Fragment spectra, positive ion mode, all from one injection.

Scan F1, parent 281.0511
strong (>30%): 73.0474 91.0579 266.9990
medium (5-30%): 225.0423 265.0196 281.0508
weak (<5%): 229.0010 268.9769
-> Reads as siloxane background ion. Confidence 0.95. RT 99 s.

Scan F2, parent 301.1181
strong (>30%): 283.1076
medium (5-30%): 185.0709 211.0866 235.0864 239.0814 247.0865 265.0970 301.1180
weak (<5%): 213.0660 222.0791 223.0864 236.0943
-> [M+H]+ of C16H16N2O4; best candidate, uncertain: 3,4,5-trihydroxy-1-(9H-pyrido[3,4-b]indol-1-yl)pentan-1-one, O=C(CC(O)C(O)CO)c1nccc2c1[nH]c1ccccc12. Class: Harmala alkaloids. Confidence 0.64. RT 99 s.
Structure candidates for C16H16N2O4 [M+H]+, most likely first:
- 3,4,5-trihydroxy-1-(9H-pyrido[3,4-b]indol-1-yl)pentan-1-one, O=C(CC(O)C(O)CO)c1nccc2c1[nH]c1ccccc12 0.64
- 3,4,5-trihydroxy-2-(9H-pyrido[3,4-b]indol-1-yl)pentanal, O=CC(c1nccc2c1[nH]c1ccccc12)C(O)C(O)CO 0.03
- none of these 0.33
Peaks:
- 301.1180 = C16H17N2O4+ (precursor)
- 283.1076 = C16H15N2O3+ loss of H2O
- 265.0970 = C16H13N2O2+ loss of 2 H2O
- 247.0865 = C16H11N2O+ loss of 3 H2O
- 239.0814 = C14H11N2O2+ loss of C2H6O2
- 235.0864 = C15H11N2O+ loss of CH6O3
- 213.0660 = C12H9N2O2+ loss of C4H8O2
- 211.0866 = C13H11N2O+ loss of C3H6O3
- 185.0709 = C11H9N2O+

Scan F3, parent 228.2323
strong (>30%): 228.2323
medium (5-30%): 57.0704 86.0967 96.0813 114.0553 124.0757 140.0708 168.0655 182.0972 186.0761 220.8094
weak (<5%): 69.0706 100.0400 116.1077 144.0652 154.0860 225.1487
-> Composition C14H30NO+; not identified further. This scan alone may not settle the call. RT 100 s.

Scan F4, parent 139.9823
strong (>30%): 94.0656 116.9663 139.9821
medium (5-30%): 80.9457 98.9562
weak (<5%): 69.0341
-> Reads as inorganic or metal-containing ion. Confidence 0.80. RT 100 s.

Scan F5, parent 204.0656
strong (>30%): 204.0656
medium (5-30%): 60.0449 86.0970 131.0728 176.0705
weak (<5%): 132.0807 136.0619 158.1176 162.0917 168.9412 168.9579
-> Tentative composition C11H10NO3+. RT 100 s.

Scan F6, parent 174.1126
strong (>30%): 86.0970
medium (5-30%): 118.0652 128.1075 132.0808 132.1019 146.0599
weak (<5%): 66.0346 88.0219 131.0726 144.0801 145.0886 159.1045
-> Tentatively N-acetyl-l-leucine, CC(=O)NC(CC(C)C)C(=O)O or a related isomer (C8H15NO3, [M+H]+). Confidence 0.57. RT 100 s.
Structure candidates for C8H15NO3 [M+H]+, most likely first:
- N-acetyl-l-leucine, CC(=O)NC(CC(C)C)C(=O)O 0.57
- N-Acetyl-allo-isoleucine, CCC(C)C(NC(C)=O)C(=O)O 0.06
- none of these 0.37
Peaks:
- 132.1019 = C6H14NO2+ loss of C2H2O
- 128.1075 = C7H14NO+ loss of CH2O2
- 86.0970 = C5H12N+ loss of C3H4O3

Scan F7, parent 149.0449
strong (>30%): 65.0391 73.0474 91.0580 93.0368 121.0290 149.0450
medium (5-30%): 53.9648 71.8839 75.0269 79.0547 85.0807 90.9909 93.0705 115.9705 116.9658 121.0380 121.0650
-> Small ions: 79.0547 C6H7+. RT 109 s.

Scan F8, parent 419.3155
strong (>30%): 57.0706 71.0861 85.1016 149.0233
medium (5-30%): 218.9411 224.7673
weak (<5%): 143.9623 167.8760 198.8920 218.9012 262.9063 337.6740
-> Likely formula C26H42O4 ([M+H]+, ion C26H43O4+). Class: Benzene and substituted derivatives. Confidence 0.97. RT 110 s.
Structure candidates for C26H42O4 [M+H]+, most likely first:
- Diisononyl phthalate, CC(C)CCCCCCOC(=O)c1ccccc1C(=O)OCCCCCCC(C)C 0.30
- Bis(3,5,5-trimethylhexyl) phthalate, CC(CCOC(=O)c1ccccc1C(=O)OCCC(C)CC(C)(C)C)CC(C)(C)C 0.05
- bis(2,4-dimethylheptyl) benzene-1,2-dicarboxylate, CCCC(C)CC(C)COC(=O)c1ccccc1C(=O)OCC(C)CC(C)CCC 0.03
- none of these 0.62
Peaks:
- 149.0233 = C8H5O3+
- 85.1016 = C6H13+
- 71.0861 = C5H11+
- 57.0706 = C4H9+

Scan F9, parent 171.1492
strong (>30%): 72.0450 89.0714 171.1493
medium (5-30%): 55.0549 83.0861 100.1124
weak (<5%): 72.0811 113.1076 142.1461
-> Likely formula C9H18N2O ([M+H]+, ion C9H19N2O+). Confidence 0.90. RT 111 s.
Structure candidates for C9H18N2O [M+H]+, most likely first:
- 3-Cyclohexyl-1,1-dimethylurea, CN(C)C(=O)NC1CCCCC1 0.28
- none of these 0.72
Peaks:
- 171.1493 = C9H19N2O+ (precursor)
- 100.1124 = C6H14N+ loss of C3H5NO
- 89.0714 = C3H9N2O+ loss of C6H10
- 83.0861 = C6H11+ loss of C3H8N2O
- 72.0450 = C3H6NO+ loss of C6H13N
- 55.0549 = C4H7+

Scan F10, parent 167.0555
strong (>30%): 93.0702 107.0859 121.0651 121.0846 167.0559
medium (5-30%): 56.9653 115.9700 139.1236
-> Reads as inorganic or metal-containing ion. This scan alone may not settle the call. Confidence 0.78. RT 112 s.

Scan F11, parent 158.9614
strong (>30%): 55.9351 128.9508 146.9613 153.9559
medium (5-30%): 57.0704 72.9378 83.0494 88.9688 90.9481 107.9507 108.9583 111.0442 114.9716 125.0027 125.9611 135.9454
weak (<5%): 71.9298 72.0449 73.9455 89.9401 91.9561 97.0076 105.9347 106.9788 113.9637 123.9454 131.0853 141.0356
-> Reads as inorganic or metal-containing ion. Confidence 0.80. RT 113 s.

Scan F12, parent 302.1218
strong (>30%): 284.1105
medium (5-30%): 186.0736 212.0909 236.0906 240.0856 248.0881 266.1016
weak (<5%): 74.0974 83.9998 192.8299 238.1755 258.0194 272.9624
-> Composition C16H17N2O4+; not identified further. The selected precursor is its M+1 isotope peak. RT 115 s.

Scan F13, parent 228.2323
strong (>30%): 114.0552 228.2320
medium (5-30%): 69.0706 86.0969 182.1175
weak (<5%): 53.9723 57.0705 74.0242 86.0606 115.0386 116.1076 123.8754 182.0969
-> Tentative composition C14H30NO+. RT 121 s.

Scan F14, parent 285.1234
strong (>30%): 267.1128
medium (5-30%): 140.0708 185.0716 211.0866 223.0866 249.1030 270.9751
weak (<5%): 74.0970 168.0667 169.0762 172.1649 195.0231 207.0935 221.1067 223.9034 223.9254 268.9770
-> Tentatively Fusarindole D, O=C(CCC(O)CO)c1nccc2c1[nH]c1ccccc12 or a related isomer (C16H16N2O3, [M+H]+). Class: Harmala alkaloids. Confidence 0.51. RT 122 s.
Structure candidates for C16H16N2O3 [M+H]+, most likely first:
- Fusarindole D, O=C(CCC(O)CO)c1nccc2c1[nH]c1ccccc12 0.31
- Fusarindole E, O=C(c1nccc2c1[nH]c1ccccc12)C(O)CCCO 0.08
- CC(O)C(O)CC(=O)c1nccc2c1[nH]c1ccccc12 (in silico) 0.03
- none of these 0.58
Peaks:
- 267.1128 = C16H15N2O2+ loss of H2O
- 249.1030 = C16H13N2O+ loss of 2 H2O
- 223.0866 = C14H11N2O+ loss of C2H6O2
- 211.0866 = C13H11N2O+ loss of C3H6O2
- 185.0716 = C11H9N2O+
- 140.0708 = C7H10NO2+

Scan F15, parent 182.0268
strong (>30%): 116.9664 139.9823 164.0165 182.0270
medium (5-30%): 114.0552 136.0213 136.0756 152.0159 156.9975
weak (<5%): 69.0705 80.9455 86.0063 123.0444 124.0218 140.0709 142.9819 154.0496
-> Likely formula C8H7NO2S ([M+H]+, ion C8H8NO2S+). RT 122 s.

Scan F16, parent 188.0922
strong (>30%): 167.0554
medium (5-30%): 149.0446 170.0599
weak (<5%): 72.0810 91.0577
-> Reads as siloxane background ion. Confidence 0.95. RT 122 s.

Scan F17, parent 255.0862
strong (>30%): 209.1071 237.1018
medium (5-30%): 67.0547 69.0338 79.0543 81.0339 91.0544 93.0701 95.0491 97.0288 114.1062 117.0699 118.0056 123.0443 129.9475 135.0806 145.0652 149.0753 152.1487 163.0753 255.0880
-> Small ions: 135.0806 C9H11O+, 123.0443 C7H7O2+, 117.0699 C9H9+, 97.0288 C5H5O2+, 95.0491 C6H7O+, 93.0701 C7H9+, 91.0544 C7H7+, 81.0339 C5H5O+, 79.0543 C6H7+, 69.0338 C4H5O+, 67.0547 C5H7+. RT 125 s.

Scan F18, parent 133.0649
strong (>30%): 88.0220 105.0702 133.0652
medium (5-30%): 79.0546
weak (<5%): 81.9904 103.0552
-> Composition C9H9O+; not identified further. Much of the strong signal is not assigned to this ion. RT 128 s.

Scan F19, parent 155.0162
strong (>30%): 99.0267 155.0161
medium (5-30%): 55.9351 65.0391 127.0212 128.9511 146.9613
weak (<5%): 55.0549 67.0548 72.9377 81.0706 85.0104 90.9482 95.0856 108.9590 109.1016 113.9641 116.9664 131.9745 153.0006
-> Mass differences fit CO to 127.0212. Formula candidates: C7H7O2S+ (38% of fragment height). Under C7H7O2S+: assigned ions: 127.0212 C6H7OS+, 99.0267 C5H7S+, 85.0104 C4H5S+, 67.0548 C5H7+, 65.0391 C5H5+, 55.0549 C4H7+. RT 129 s.

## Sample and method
Listed for the study as a whole: Botrytis cinerea, Bacillus subtilis
Mass spectrometer: Q Exactive HF
Preparation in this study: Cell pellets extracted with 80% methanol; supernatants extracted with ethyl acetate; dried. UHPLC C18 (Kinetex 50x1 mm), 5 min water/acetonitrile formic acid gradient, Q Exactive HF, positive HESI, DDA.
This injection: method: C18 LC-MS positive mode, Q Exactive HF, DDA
Title: Botrytis-Bacillus - Interaction
Tags: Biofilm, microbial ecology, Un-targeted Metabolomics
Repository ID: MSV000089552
